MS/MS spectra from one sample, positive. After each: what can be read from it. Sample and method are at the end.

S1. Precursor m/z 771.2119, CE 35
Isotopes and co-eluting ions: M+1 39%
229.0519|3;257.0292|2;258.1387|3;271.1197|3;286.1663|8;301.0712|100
Best ion formula, uncertain: C37H39O18+. tR 2343 s.
Assigned peaks: m/z 301.0712 C16H13O6+

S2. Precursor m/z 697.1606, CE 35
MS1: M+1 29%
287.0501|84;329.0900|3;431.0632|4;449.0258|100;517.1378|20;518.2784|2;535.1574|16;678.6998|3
Best ion formula, uncertain: C30H33O19+. A better scan would help confirm this. tR 2323 s.

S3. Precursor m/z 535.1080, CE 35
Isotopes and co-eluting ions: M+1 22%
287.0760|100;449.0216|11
Best ion formula, uncertain: C24H23O14+. tR 2356 s.
Assigned peaks: m/z 287.0760 C12H15O8+

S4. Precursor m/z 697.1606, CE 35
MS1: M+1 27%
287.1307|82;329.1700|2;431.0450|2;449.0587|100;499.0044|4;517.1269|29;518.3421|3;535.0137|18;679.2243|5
Best ion formula, uncertain: C30H33O19+. A better scan would help confirm this. Much of the strong signal is not assigned to this ion. tR 2326 s.

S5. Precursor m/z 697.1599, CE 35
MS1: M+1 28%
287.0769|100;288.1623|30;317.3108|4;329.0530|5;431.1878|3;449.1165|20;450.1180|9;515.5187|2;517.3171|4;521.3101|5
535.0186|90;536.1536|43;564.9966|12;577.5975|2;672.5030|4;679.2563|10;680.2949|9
Candidate ion formulas, none certain: C24H34N4O18P+, score 0.19. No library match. tR 2356 s.

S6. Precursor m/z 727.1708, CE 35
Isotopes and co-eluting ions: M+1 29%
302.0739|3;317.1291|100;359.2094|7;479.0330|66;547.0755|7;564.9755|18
Candidate ion formulas, none certain: C25H36N4O19P+, score 0.30. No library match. tR 2322 s.

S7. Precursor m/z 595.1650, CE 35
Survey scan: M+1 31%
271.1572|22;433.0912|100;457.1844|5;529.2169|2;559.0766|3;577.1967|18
Best ion formula, uncertain: C27H31O15+. tR 2336 s.
Assigned peaks: m/z 433.0912 C24H17O8+ (loss of C3H14O7)
Chance of each structure for C27H31O15 [M]+: Cyanidin-3-O-rutinoside, CC1OC(OCC2OC(Oc3cc4c(O)cc(O)cc4[o+]c3-c3ccc(O)c(O)c3)C(O)C(O)C2O)C(O)C(O)C1O, p=0.14; other, p=0.86

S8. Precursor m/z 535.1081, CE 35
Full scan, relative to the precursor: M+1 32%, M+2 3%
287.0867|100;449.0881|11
Best ion formula, uncertain: C24H23O14+. A better scan would help confirm this. tR 2359 s.

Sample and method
Listed for the study as a whole: Petroselinum crispum, blank sample
MS platform: LTQ-FT (Thermo Fisher Scientific)
Sample metadata: tissue: shoot; treatment: greenhouse grown, 15N labeled; organism: Petroselinum crispum; cultivar: Paramount
Study: LC-MS analysis of parsley
Repository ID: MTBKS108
